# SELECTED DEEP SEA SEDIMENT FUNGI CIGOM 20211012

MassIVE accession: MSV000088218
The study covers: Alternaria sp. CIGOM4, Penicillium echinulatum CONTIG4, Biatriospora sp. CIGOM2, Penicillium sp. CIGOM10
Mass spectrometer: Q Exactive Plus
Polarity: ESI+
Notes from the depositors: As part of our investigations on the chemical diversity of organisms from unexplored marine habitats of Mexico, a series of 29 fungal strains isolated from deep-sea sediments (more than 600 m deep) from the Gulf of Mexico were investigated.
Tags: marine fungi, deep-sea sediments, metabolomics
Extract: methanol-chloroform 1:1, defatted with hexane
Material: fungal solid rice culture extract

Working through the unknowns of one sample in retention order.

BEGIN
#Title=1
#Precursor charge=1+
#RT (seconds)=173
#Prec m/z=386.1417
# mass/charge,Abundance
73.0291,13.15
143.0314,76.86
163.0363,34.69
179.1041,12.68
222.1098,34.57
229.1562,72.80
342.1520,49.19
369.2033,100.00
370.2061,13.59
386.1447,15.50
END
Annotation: Mass differences fit CO2 to 342.1520.

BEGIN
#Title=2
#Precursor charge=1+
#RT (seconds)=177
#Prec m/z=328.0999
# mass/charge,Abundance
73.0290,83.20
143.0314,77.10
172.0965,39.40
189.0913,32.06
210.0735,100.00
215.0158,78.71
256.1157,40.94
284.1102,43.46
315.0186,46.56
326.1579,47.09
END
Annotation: Mass differences fit CO2 to 284.1102. Low-mass fragments fit 73.0290 C3H5O2+.

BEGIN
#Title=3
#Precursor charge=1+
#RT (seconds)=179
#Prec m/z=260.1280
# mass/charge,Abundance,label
73.0291,40.28,C3H5O2+
86.0969,8.37,C5H12N+
191.1064,10.07,C12H15O2+ loss of C3H3NO
200.1067,42.11,C13H14NO+ loss of C2H4O2
201.0909,100.00,C13H13O2+ loss of C2H5NO
202.0934,12.27,
215.1272,9.83,
218.1173,52.88,C13H16NO2+ loss of C2H2O
227.1276,10.04,
260.1284,8.69,precursor
END
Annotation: Ion C15H18NO3+, likely [M+H]+ of C15H17NO3; structure open. Estimated probability 0.82.
Ranked candidates for C15H17NO3 [M+H]+: CC(=O)NCCc1coc2ccc3c(c12)CCCO3: 0.14; CC(=O)NCCC1CC(=O)c2ccc3c(c21)CCO3 (in silico): 0.13; N-[2-(3-hydroxy-7-methoxynaphthalen-1-yl)ethyl]acetamide, COc1ccc2cc(O)cc(CCNC(C)=O)c2c1: 0.11; C=CCc1c(O)ccc2occ(CCNC(C)=O)c12: 0.05; CC(=O)NCCc1coc2ccc3c(c12)CC(C)O3: 0.05; none of these: 0.52
